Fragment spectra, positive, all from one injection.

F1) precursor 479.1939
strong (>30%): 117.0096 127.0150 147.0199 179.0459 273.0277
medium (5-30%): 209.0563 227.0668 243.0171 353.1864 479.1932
Likely formula C21H36O8P2 ([M+H]+, ion C21H37O8P2+). Retention 12.5 min.
Structure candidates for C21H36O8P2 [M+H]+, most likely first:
- COP(=O)(OC)OCC1(CO)COP(Oc2ccc(C(C)(C)C)cc2C(C)(C)C)OC1 (in silico) 13%
- other 87%

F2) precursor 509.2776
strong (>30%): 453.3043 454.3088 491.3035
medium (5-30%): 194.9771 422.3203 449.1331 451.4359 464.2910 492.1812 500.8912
Best ion formula, uncertain: C29H43NaO4P+. Another ion of the same compound would help confirm this. Retention 11.6 min.

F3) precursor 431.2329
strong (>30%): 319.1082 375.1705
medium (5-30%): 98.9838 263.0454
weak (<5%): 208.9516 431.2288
Neutral losses: C4H8 to 375.1705. Formula candidates: C25H36O4P+, score 0.19. Retention 11.8 min.

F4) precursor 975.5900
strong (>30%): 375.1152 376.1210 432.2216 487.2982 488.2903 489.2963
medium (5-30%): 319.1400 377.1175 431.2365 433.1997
Best ion formula, uncertain: C58H87O8P2+. The selected precursor is its M+2 isotope peak. Retention 12.0 min.

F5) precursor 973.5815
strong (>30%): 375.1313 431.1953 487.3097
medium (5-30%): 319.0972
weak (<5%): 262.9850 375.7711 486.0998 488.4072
Best ion formula, uncertain: C58H87O8P2+. This scan alone may not settle the call. Retention 11.9 min.
Structure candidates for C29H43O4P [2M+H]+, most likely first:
- CC(C)(C)c1cc2c(c(C(C)(C)C)c1)OP(=O)(O)Oc1c(cc(C(C)(C)C)cc1C(C)(C)C)C2 30%
- other 70%

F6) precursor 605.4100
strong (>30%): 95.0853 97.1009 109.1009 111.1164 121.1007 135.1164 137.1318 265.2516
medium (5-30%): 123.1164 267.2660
Fragments with one fitting formula: 109.1009 C8H13+, 97.1009 C7H13+, 95.0853 C7H11+. Retention 11.8 min.

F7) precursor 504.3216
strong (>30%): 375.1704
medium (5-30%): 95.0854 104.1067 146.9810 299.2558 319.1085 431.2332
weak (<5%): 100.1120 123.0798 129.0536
Peaks explained: 431.2332 C25H36O4P+, 375.1704 C21H28O4P+, 319.1085 C17H20O4P+, 123.0798 C8H11O+, 104.1067 C5H14NO+, 95.0854 C7H11+. Best ion formula, uncertain: C29H47NO4P+. Retention 12.6 min.

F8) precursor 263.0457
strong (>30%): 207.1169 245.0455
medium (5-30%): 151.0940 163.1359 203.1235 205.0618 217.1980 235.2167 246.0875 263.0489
Best ion formula, uncertain: C13H12O4P+. This scan alone may not settle the call. Some main peaks are unassigned, so the spectrum may be mixed. Retention 11.8 min.

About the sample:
Source: Mus musculus
Mass spectrometer: LTQ Orbitrap Velos
Study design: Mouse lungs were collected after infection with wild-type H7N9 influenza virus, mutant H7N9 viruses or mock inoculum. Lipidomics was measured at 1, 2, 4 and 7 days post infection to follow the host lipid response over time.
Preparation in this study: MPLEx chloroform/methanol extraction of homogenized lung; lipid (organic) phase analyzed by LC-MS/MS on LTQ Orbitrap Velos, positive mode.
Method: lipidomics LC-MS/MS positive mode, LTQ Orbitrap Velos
Material: lung
Time: 4 days
Data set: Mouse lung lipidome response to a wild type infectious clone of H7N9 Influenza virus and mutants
